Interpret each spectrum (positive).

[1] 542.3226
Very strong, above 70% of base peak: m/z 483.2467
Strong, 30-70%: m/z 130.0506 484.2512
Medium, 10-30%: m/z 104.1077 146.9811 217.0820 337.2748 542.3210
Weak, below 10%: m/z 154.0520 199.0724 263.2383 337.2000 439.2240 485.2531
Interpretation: Likely formula C26H50NO7P ([M+Na]+, ion C26H50NNaO7P+). Likely class: Glycerophospholipids. It comes off at 6.9 min.
Peak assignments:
  m/z 104.1077 C5H14NO+
  m/z 130.0506 C5H8NO3+
  m/z 146.9811 C2H5NaO4P+
  m/z 337.2748 C21H37O3+
  m/z 483.2467 C23H41NaO7P+ (C3H9N lost)
  m/z 542.3210 C26H50NNaO7P+ (precursor)

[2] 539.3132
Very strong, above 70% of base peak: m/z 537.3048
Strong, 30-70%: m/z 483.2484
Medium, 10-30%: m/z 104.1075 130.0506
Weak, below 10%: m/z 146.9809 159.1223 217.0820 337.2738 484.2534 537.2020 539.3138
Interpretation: Best ion formula, uncertain: C29H48O7P+. This ion alone may not settle the call. Much of the strong signal is not assigned to this ion. It comes off at 6.9 min.

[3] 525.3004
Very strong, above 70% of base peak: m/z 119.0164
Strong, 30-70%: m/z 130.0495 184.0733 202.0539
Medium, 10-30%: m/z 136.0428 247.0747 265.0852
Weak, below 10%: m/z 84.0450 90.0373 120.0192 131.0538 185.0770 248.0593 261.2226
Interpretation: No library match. No formula scored well. Fragments with one fitting formula: 130.0495 C5H8NO3+, 84.0450 C4H6NO+. It comes off at 7.1 min.

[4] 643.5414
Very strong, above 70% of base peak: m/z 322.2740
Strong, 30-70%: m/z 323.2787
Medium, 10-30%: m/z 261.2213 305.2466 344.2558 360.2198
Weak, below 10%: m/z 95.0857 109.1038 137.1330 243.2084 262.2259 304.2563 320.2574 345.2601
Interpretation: Best ion formula, uncertain: C40H71N2O4+. It comes off at 7.4 min.
Peak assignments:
  m/z 95.0857 C7H11+
  m/z 137.1330 C10H17+
  m/z 261.2213 C18H29O+
  m/z 305.2466 C20H33O2+
  m/z 320.2574 C20H34NO2+
  m/z 322.2740 C20H36NO2+

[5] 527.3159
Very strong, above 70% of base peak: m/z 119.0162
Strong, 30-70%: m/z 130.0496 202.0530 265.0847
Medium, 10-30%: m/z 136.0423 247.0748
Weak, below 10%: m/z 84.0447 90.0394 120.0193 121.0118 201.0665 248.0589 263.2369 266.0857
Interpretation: Best ion formula, uncertain: C24H49NO9P+. What was isolated is the M+1 isotope of that ion. It comes off at 7.4 min.

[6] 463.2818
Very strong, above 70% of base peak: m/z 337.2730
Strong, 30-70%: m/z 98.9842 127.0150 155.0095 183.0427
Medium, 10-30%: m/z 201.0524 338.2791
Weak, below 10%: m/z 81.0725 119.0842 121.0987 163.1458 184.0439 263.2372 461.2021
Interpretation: [M+H]+ of C23H43O7P; a weak lead is CCCCCC=CCC=CCCCCCCCC(=O)OCC(O)COP(=O)(O)OCC or something close to it. It comes off at 7.5 min.
Structure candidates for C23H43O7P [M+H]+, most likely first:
  CCCCCC=CCC=CCCCCCCCC(=O)OCC(O)COP(=O)(O)OCC: 0.41
  CCCCCC=CCC=CCCCCCCCC(=O)OC(CO)COP(=O)(O)OCC (in silico): 0.05
  not listed: 0.54
Peak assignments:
  m/z 98.9842 H4O4P+
  m/z 127.0150 C2H8O4P+
  m/z 155.0095 C3H8O5P+
  m/z 183.0427 C5H12O5P+
  m/z 201.0524 C5H14O6P+
  m/z 263.2372 C18H31O+
  m/z 337.2730 C21H37O3+ (C2H7O4P lost)

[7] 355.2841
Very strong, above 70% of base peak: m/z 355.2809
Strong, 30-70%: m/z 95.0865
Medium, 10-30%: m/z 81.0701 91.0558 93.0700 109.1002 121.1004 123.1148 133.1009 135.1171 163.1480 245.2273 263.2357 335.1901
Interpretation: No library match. No formula scored well. Fragments with one fitting formula: 163.1480 C12H19+, 135.1171 C10H15+, 133.1009 C10H13+, 93.0700 C7H9+, 81.0701 C6H9+. It comes off at 8.2 min.

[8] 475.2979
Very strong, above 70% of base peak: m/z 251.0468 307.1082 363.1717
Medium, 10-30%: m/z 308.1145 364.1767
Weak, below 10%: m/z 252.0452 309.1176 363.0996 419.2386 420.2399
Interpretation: Likely formula C28H43O4P ([M+H]+, ion C28H44O4P+). Likely class: Organic phosphoric acids and derivatives. It comes off at 8.3 min.
Structure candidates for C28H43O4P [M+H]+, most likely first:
  bis(2,4-ditert-butylphenyl) hydrogen phosphate, CC(C)(C)c1ccc(OP(=O)(O)Oc2ccc(C(C)(C)C)cc2C(C)(C)C)c(C(C)(C)C)c1: 0.30
  bis(2,6-ditert-butylphenyl) hydrogen phosphate, CC(C)(C)c1cccc(C(C)(C)C)c1OP(=O)(O)Oc1c(C(C)(C)C)cccc1C(C)(C)C: 0.07
  CC(C)(C)CC(C)(C)c1ccc(OP(=O)(O)Oc2ccc(C(C)(C)CC(C)(C)C)cc2)cc1: 0.04
  bis(3,5-ditert-butylphenyl) hydrogen phosphate, CC(C)(C)c1cc(OP(=O)(O)Oc2cc(C(C)(C)C)cc(C(C)(C)C)c2)cc(C(C)(C)C)c1: 0.03
  not listed: 0.56
Peak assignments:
  m/z 251.0468 C12H12O4P+
  m/z 363.1717 C20H28O4P+ (C8H16 lost)

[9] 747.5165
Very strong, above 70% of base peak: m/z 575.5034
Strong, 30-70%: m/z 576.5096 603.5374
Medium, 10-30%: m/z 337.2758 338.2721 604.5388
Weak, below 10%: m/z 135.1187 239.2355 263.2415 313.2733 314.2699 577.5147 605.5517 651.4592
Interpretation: Likely formula C40H75O10P ([M+H]+, ion C40H76O10P+). It comes off at 8.7 min.

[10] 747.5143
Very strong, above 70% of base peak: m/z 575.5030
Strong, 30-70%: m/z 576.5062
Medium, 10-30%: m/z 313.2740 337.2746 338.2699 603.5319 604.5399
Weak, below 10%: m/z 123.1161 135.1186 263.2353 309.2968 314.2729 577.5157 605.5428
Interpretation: Best ion formula, uncertain: C40H76O10P+. It comes off at 8.8 min.
Peak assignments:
  m/z 313.2740 C19H37O3+
  m/z 337.2746 C21H37O3+
  m/z 575.5030 C37H67O4+ (C3H9O6P lost)

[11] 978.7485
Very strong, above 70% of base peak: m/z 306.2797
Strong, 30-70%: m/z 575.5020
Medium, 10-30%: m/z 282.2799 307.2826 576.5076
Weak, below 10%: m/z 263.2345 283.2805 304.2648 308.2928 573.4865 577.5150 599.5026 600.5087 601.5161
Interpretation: Likely formula C57H104NO9P ([M+H]+, ion C57H105NO9P+). Likely class: Glycerophospholipids. It comes off at 8.9 min.
Structure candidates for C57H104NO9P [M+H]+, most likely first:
  CCCCCC=CCC=CCCCCCCCC(=O)NCCOP(=O)(O)OCC(COC(=O)CCCCCCCCCCCCCCC)OC(=O)CCCCCCCC=CCC=CCCCCC: 0.30
  CCCCCC=CCC=CCCCCCCCC(=O)NCCOP(=O)(O)OCC(COC(=O)CCCCCCCC=CCC=CCCCCC)OC(=O)CCCCCCCCCCCCCCC: 0.25
  not listed: 0.45
Peak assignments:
  m/z 282.2799 C18H36NO+
  m/z 304.2648 C20H34NO+
  m/z 306.2797 C20H36NO+
  m/z 575.5020 C37H67O4+
  m/z 599.5026 C39H67O4+

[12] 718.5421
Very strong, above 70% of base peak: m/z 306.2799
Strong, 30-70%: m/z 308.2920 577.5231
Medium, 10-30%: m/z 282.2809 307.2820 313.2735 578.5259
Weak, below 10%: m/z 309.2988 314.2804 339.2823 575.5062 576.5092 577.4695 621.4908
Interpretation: Probably PE 34:1, C39H76NO8P, as [M+H]+. It comes off at 8.9 min.
Peak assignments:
  m/z 306.2799 C20H36NO+
  m/z 313.2735 C19H37O3+

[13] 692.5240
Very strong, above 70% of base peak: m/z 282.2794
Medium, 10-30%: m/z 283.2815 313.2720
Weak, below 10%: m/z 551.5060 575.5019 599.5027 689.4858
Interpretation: [M+H]+ of C37H74NO8P; a weak lead is LNAPE 16:0/N-16:0, CCCCCCCCCCCCCCCC(=O)NCCOP(=O)(O)OCC(O)COC(=O)CCCCCCCCCCCCCCC or something close to it. Likely class: Glycerophospholipids. It comes off at 9.1 min.
Structure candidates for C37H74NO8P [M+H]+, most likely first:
  LNAPE 16:0/N-16:0, CCCCCCCCCCCCCCCC(=O)NCCOP(=O)(O)OCC(O)COC(=O)CCCCCCCCCCCCCCC: 0.56
  not listed: 0.44
Peak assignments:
  m/z 282.2794 C18H36NO+

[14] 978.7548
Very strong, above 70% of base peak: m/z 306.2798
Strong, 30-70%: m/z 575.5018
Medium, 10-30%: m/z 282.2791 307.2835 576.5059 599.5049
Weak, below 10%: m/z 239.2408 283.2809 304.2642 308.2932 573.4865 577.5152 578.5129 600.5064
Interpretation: Likely formula C57H104NO9P ([M+H]+, ion C57H105NO9P+). Likely class: Glycerophospholipids. It comes off at 9.4 min.
Structure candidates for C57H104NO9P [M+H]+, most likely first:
  CCCCCC=CCC=CCCCCCCCC(=O)NCCOP(=O)(O)OCC(COC(=O)CCCCCCCCCCCCCCC)OC(=O)CCCCCCCC=CCC=CCCCCC: 0.30
  CCCCCC=CCC=CCCCCCCCC(=O)NCCOP(=O)(O)OCC(COC(=O)CCCCCCCC=CCC=CCCCCC)OC(=O)CCCCCCCCCCCCCCC: 0.25
  not listed: 0.45
Peak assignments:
  m/z 282.2791 C18H36NO+
  m/z 304.2642 C20H34NO+
  m/z 306.2798 C20H36NO+
  m/z 575.5018 C37H67O4+
  m/z 599.5049 C39H67O4+

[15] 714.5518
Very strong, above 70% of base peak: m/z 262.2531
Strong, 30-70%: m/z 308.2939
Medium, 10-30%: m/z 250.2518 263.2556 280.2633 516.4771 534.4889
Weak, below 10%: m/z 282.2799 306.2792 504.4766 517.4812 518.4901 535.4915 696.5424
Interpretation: Probably HexCer 34:2;O3, C40H75NO9, as [M+H]+. It comes off at 9.9 min.
Peak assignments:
  m/z 262.2531 C18H32N+
  m/z 280.2633 C18H34NO+
  m/z 282.2799 C18H36NO+
  m/z 306.2792 C20H36NO+
  m/z 308.2939 C20H38NO+
  m/z 504.4766 C33H62NO2+
  m/z 516.4771 C34H62NO2+ (C6H14O7 lost)
  m/z 534.4889 C34H64NO3+ (C6H12O6 lost)
  m/z 696.5424 C40H74NO8+ (H2O lost)

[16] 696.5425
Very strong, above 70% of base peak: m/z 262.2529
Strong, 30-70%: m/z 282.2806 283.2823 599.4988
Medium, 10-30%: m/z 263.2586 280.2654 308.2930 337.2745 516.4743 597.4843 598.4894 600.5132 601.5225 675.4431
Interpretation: Ion formula C40H74NO8+; adduct and structure open. This scan alone may not settle the call. It comes off at 10.0 min.

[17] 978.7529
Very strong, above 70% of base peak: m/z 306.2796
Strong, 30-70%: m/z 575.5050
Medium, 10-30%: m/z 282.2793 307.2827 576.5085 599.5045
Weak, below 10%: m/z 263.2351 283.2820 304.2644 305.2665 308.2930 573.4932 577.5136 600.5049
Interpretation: Likely formula C57H104NO9P ([M+H]+, ion C57H105NO9P+). Likely class: Glycerophospholipids. It comes off at 10.0 min.
Structure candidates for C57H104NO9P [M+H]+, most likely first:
  CCCCCC=CCC=CCCCCCCCC(=O)NCCOP(=O)(O)OCC(COC(=O)CCCCCCCCCCCCCCC)OC(=O)CCCCCCCC=CCC=CCCCCC: 0.30
  CCCCCC=CCC=CCCCCCCCC(=O)NCCOP(=O)(O)OCC(COC(=O)CCCCCCCC=CCC=CCCCCC)OC(=O)CCCCCCCCCCCCCCC: 0.25
  not listed: 0.45
Peak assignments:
  m/z 282.2793 C18H36NO+
  m/z 304.2644 C20H34NO+
  m/z 306.2796 C20H36NO+
  m/z 575.5050 C37H67O4+
  m/z 599.5045 C39H67O4+

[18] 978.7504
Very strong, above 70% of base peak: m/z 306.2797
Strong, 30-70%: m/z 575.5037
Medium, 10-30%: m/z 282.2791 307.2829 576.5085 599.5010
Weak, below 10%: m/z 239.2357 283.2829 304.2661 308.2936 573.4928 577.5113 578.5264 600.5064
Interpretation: Likely formula C57H104NO9P ([M+H]+, ion C57H105NO9P+). Likely class: Glycerophospholipids. It comes off at 10.1 min.
Structure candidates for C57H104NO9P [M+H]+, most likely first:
  CCCCCC=CCC=CCCCCCCCC(=O)NCCOP(=O)(O)OCC(COC(=O)CCCCCCCCCCCCCCC)OC(=O)CCCCCCCC=CCC=CCCCCC: 0.30
  CCCCCC=CCC=CCCCCCCCC(=O)NCCOP(=O)(O)OCC(COC(=O)CCCCCCCC=CCC=CCCCCC)OC(=O)CCCCCCCCCCCCCCC: 0.25
  not listed: 0.45
Peak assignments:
  m/z 282.2791 C18H36NO+
  m/z 306.2797 C20H36NO+
  m/z 575.5037 C37H67O4+

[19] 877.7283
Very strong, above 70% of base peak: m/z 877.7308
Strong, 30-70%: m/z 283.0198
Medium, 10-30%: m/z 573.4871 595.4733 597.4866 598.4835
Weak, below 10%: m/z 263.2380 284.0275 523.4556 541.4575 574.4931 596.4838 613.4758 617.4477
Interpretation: Ion formula C57H97O6+; adduct and structure open. It comes off at 10.2 min.

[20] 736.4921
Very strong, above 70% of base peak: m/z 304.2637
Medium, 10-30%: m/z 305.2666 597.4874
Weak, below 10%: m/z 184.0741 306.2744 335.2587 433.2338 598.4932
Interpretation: Likely LNAPE 36:6|LNAPE 18:3/N-18:3, CCC=CCC=CCC=CCCCCCCCC(=O)NCCOP(=O)(O)OCC(O)COC(=O)CCCCCCCC=CCC=CCC=CCC or a close isomer (C41H70NO8P, [M+H]+). It comes off at 10.3 min.
Structure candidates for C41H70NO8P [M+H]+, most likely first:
  LNAPE 36:6|LNAPE 18:3/N-18:3, CCC=CCC=CCC=CCCCCCCCC(=O)NCCOP(=O)(O)OCC(O)COC(=O)CCCCCCCC=CCC=CCC=CCC: 0.78
  not listed: 0.22
Peak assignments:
  m/z 184.0741 C5H15NO4P+
  m/z 304.2637 C20H34NO+
  m/z 335.2587 C21H35O3+
  m/z 433.2338 C21H38O7P+
  m/z 597.4874 C39H65O4+ (C2H6NO4P lost)

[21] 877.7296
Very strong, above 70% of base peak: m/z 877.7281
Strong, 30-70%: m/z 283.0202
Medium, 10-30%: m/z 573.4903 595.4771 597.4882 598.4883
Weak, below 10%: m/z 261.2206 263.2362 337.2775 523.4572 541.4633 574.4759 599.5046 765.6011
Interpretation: Ion formula C57H97O6+; adduct and structure open. It comes off at 10.3 min.

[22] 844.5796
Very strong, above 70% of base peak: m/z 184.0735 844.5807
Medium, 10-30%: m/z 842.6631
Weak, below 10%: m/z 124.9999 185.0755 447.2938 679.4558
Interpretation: Best ion formula, uncertain: C47H84NNaO8P+. This ion alone may not settle the call. It comes off at 10.6 min.

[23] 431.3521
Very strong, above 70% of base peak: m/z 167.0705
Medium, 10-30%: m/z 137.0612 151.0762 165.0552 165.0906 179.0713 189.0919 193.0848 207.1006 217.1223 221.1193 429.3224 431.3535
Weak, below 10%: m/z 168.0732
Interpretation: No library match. Tentative formulas, best first: C28H47O3+, score 0.88. Assuming C28H47O3+: fragments: 217.1223 C14H17O2+, 189.0919 C12H13O2+, 179.0713 C10H11O3+, 167.0705 C9H11O3+, 165.0906 C10H13O2+, 165.0552 C9H9O3+, 151.0762 C9H11O2+. It comes off at 10.7 min.

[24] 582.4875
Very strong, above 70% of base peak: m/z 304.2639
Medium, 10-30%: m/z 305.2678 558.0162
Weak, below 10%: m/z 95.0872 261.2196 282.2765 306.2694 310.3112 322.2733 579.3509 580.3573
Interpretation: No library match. Tentative formulas, best first: C38H64NO3+, score 0.43. It comes off at 10.7 min.

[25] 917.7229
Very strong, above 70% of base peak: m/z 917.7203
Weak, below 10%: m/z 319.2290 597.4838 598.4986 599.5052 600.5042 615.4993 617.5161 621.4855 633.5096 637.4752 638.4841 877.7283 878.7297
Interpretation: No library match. No formula scored well. It comes off at 10.9 min.

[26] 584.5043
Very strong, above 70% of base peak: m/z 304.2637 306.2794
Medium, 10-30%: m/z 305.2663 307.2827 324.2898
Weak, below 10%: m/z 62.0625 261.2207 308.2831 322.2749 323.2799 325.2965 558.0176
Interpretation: Likely formula C38H65NO3 ([M+H]+, ion C38H66NO3+). Likely class: Fatty Acyls. It comes off at 11.0 min.
Structure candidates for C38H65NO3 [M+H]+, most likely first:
  CCC=CCC=CCC=CCCCCCCCC(=O)NCCOC(=O)CCCCCCCC=CCC=CCCCCC (in silico): 0.11
  not listed: 0.89
Peak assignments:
  m/z 261.2207 C18H29O+
  m/z 304.2637 C20H34NO+
  m/z 306.2794 C20H36NO+
  m/z 322.2749 C20H36NO2+
  m/z 324.2898 C20H38NO2+

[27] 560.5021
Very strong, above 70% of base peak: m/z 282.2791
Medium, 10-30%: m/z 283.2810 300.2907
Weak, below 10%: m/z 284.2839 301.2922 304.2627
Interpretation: Best ion formula, uncertain: C36H66NO3+. It comes off at 11.4 min.
Structure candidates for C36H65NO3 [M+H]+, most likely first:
  CCC=CCC=CCC=CCCCCCCCC(=O)OCCNC(=O)CCCCCCCCCCCCCCC (in silico): 0.12
  not listed: 0.88
Peak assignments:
  m/z 282.2791 C18H36NO+
  m/z 300.2907 C18H38NO2+
  m/z 304.2627 C20H34NO+

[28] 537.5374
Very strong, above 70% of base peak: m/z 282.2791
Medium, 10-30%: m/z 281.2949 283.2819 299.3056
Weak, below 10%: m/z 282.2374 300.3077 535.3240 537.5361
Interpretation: [M+H]+ of C34H68N2O2; a weak lead is N-[2-(hexadecanoylamino)ethyl]hexadecanamide, CCCCCCCCCCCCCCCC(=O)NCCNC(=O)CCCCCCCCCCCCCCC or something close to it. Likely class: Fatty Acyls. It comes off at 11.9 min.
Structure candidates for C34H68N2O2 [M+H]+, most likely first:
  N-[2-(hexadecanoylamino)ethyl]hexadecanamide, CCCCCCCCCCCCCCCC(=O)NCCNC(=O)CCCCCCCCCCCCCCC: 0.68
  not listed: 0.32
Peak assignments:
  m/z 281.2949 C18H37N2+
  m/z 282.2791 C18H36NO+
  m/z 299.3056 C18H39N2O+
  m/z 537.5361 C34H69N2O2+ (precursor)

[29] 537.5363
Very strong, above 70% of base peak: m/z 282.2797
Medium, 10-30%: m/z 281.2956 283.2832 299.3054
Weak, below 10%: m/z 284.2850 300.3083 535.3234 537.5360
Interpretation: [M+H]+ of C34H68N2O2; a weak lead is N-[2-(hexadecanoylamino)ethyl]hexadecanamide, CCCCCCCCCCCCCCCC(=O)NCCNC(=O)CCCCCCCCCCCCCCC or something close to it. Likely class: Fatty Acyls. It comes off at 11.9 min.
Structure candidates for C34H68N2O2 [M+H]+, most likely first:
  N-[2-(hexadecanoylamino)ethyl]hexadecanamide, CCCCCCCCCCCCCCCC(=O)NCCNC(=O)CCCCCCCCCCCCCCC: 0.68
  not listed: 0.32
Peak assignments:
  m/z 281.2956 C18H37N2+
  m/z 282.2797 C18H36NO+
  m/z 299.3054 C18H39N2O+
  m/z 537.5360 C34H69N2O2+ (precursor)

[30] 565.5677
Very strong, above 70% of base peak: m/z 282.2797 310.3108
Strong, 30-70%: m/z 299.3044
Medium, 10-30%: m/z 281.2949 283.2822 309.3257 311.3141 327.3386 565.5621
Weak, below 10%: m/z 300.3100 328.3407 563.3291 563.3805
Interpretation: [M+H]+ of C36H72N2O2; a weak lead is N-[2-(hexadecanoylamino)ethyl]octadecanamide, CCCCCCCCCCCCCCCCCC(=O)NCCNC(=O)CCCCCCCCCCCCCCC or something close to it. It comes off at 13.1 min.
Structure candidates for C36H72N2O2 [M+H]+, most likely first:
  N-[2-(hexadecanoylamino)ethyl]octadecanamide, CCCCCCCCCCCCCCCCCC(=O)NCCNC(=O)CCCCCCCCCCCCCCC: 0.64
  not listed: 0.36
Peak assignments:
  m/z 281.2949 C18H37N2+
  m/z 282.2797 C18H36NO+
  m/z 309.3257 C20H41N2+
  m/z 310.3108 C20H40NO+
  m/z 565.5621 C36H73N2O2+ (precursor)

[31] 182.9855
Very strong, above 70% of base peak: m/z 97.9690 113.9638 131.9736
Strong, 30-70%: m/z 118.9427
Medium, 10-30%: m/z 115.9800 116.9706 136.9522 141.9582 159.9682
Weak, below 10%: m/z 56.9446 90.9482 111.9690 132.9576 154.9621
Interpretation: Reads as inorganic or metal-containing ion. It comes off at 13.4 min.

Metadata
Source given for the study: food metagenome
Mass spectrometer: maXis
Run details: material: pinto beans
Study: GFOP - subsets - Qemistree
Repository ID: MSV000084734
